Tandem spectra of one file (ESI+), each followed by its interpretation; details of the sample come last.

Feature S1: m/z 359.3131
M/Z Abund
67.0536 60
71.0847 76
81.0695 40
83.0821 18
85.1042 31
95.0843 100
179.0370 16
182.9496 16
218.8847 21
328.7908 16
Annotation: Tentative composition C21H43O4+. Much of the strong signal is not assigned to this ion. Elutes at 3.8 min.

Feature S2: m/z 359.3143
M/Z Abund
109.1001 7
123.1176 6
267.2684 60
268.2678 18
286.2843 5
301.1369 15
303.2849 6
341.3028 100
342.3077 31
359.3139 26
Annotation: Composition C21H43O4+; not identified further. Elutes at 3.4 min.

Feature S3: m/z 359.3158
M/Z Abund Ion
69.0679 17
71.0849 51 C5H11+
79.0540 18 C6H7+
81.0695 66 C6H9+
85.0993 29
86.1023 18
91.0526 15
95.0848 100 C7H11+
109.1000 22
114.0867 15
Annotation: Tentative composition C21H43O4+. Confidence 0.89. Elutes at 3.8 min.

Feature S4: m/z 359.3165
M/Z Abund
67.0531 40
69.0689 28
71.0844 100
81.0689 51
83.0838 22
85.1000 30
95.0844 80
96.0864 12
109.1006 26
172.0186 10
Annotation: Composition C21H43O4+; not identified further. Elutes at 4.2 min.

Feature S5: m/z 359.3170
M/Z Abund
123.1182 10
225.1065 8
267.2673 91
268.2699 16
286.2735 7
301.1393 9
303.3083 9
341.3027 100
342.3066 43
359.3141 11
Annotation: Tentative composition C21H43O4+. This scan alone may not settle the call. Elutes at 2.9 min.

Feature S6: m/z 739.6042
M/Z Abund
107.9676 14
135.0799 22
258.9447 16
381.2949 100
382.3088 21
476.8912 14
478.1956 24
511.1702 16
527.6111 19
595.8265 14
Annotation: Composition C42H84NaO8+; not identified further. This scan alone may not settle the call. Much of the strong signal is not assigned to this ion. Elutes at 3.9 min.

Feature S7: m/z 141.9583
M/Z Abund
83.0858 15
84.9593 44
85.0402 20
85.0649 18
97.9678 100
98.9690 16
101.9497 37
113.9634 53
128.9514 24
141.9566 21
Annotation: Likely inorganic or metal-containing ion. Confidence 0.65. Elutes at 4.6 min.

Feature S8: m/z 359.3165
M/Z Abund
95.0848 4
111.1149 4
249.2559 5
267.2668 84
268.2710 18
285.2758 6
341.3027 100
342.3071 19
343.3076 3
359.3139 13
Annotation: Likely the lipid MG 18:0 (C21H42O4, [M+H]+). Elutes at 4.2 min.

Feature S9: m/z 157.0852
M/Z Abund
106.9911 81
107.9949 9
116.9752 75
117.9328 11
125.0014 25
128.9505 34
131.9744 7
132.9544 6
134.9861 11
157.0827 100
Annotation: Tentative composition C6H14NaO3+. Much of the strong signal is not assigned to this ion. Elutes at 2.5 min.

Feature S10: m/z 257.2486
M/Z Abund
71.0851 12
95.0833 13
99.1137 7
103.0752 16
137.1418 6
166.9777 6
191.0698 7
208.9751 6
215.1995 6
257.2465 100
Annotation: Tentative composition C16H33O2+. Elutes at 1.8 min.

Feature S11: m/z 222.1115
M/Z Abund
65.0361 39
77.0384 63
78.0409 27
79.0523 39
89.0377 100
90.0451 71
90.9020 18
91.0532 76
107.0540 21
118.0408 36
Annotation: Composition C12H16NO3+; not identified further. Elutes at 3.0 min.

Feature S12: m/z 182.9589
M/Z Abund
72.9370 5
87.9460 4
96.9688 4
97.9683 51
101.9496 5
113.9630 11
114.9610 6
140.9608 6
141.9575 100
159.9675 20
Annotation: Likely inorganic or metal-containing ion. Confidence 0.80. Elutes at 2.0 min.

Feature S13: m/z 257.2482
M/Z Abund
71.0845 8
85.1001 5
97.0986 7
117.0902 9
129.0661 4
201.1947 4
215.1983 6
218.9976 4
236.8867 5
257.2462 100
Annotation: Tentative composition C16H33O2+. Elutes at 1.8 min.

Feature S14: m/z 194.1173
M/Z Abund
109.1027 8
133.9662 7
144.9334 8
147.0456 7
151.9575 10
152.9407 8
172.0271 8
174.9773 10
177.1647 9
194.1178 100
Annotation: Tentative composition C11H16NO2+. This scan alone may not settle the call. Elutes at 1.9 min.

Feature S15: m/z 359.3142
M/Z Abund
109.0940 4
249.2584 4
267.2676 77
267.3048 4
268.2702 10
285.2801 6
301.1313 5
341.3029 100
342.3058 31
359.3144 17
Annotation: Composition C21H43O4+; not identified further. This scan alone may not settle the call. Elutes at 3.6 min.

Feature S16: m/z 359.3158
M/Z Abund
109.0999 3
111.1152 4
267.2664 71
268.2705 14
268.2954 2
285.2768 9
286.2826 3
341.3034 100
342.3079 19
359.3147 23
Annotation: Likely the lipid MG 18:0 (C21H42O4, [M+H]+). Elutes at 3.7 min.

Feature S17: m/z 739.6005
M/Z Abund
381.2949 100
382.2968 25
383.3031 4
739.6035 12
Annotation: Tentative composition C42H84NaO8+. This scan alone may not settle the call. Elutes at 4.0 min.

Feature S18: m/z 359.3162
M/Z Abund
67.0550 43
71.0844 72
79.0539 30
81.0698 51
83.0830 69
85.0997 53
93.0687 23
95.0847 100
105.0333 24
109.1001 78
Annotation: Composition C21H43O4+; not identified further. Elutes at 4.2 min.

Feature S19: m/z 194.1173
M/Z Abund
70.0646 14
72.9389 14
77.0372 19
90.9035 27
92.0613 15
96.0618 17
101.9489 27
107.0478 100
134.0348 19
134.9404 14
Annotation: Tentative composition C11H16NO2+. Much of the strong signal is not assigned to this ion. Elutes at 1.9 min.

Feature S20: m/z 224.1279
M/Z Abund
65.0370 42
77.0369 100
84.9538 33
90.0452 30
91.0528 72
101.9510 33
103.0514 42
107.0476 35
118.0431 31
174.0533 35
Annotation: Composition C12H18NO3+; not identified further. Much of the strong signal is not assigned to this ion. Elutes at 1.8 min.

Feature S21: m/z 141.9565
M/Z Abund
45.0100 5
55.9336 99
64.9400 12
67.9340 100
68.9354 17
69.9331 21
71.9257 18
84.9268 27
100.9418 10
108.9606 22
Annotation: Likely inorganic or metal-containing ion. Confidence 0.65. Elutes at 1.8 min.

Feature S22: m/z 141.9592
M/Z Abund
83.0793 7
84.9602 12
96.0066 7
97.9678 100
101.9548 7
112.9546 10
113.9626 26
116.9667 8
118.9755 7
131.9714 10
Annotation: Likely inorganic or metal-containing ion. Confidence 0.65. Elutes at 2.1 min.

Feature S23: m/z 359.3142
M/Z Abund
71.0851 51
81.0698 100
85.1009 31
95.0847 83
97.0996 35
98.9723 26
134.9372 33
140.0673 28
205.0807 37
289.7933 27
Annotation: Tentative composition C21H43O4+. Much of the strong signal is not assigned to this ion. Elutes at 3.6 min.

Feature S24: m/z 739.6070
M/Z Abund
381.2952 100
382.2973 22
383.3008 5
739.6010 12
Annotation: Composition C42H84NaO8+; not identified further. Elutes at 4.3 min.

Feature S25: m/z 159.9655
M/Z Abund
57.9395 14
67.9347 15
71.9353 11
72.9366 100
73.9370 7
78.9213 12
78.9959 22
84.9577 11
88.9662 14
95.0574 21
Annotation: Likely inorganic or metal-containing ion. Confidence 0.65. Elutes at 1.9 min.

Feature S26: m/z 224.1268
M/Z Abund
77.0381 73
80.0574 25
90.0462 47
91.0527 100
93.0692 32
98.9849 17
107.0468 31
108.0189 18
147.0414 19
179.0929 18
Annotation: Tentative composition C12H18NO3+. Elutes at 2.2 min.

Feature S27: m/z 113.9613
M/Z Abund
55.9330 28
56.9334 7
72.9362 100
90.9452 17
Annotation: Likely inorganic or metal-containing ion. Confidence 0.65. Elutes at 2.8 min.

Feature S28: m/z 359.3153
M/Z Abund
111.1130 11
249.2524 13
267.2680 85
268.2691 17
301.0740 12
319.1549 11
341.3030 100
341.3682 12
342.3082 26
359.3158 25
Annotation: Tentative composition C21H43O4+. Elutes at 3.1 min.

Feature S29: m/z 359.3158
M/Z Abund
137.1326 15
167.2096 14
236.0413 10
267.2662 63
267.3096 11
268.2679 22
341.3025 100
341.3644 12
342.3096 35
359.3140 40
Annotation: Tentative composition C21H43O4+. Elutes at 2.8 min.

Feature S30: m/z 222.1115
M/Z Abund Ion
65.0379 44 C5H5+
66.0459 15
77.0392 16 C6H5+ phenyl
84.9601 39
90.0454 61
91.0542 56 C7H7+ benzyl/tropylium
102.0452 21
105.0203 20
107.0483 100 C7H7O+ hydroxybenzyl
118.0409 37 C8H6O+•
Annotation: [M+H]+ of C12H15NO3, probably 2-(4-hydroxyphenyl)-1-morpholin-4-ylethanone, O=C(Cc1ccc(O)cc1)N1CCOCC1. Confidence 0.83. Elutes at 3.0 min.
Ranked candidates for C12H15NO3 [M+H]+: 2-(4-hydroxyphenyl)-1-morpholin-4-ylethanone, O=C(Cc1ccc(O)cc1)N1CCOCC1, p=83%; none of these, p=17%

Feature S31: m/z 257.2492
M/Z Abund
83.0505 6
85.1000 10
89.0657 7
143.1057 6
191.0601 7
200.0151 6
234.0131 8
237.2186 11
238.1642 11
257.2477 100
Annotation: Tentative composition C16H33O2+. This scan alone may not settle the call. Elutes at 2.3 min.

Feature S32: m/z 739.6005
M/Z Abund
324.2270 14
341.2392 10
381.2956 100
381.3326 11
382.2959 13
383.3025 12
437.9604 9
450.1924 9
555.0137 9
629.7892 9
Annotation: Tentative composition C42H84NaO8+. This scan alone may not settle the call. Elutes at 4.0 min.

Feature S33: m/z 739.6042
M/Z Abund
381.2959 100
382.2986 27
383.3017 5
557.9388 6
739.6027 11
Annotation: Composition C42H84NaO8+; not identified further. Elutes at 3.9 min.

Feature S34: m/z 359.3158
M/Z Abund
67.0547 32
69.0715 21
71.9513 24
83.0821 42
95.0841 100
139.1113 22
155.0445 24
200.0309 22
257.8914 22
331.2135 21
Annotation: Tentative composition C21H43O4+. This scan alone may not settle the call. Much of the strong signal is not assigned to this ion. Elutes at 2.8 min.

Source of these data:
Instrument: impact
This injection: method: RP UPLC C18, Bruker impact II qTOF; run type: blank
Project: qTOF data for P. camemberti grown with E. coli or P. psychrophila
Tags: cheese, fungi
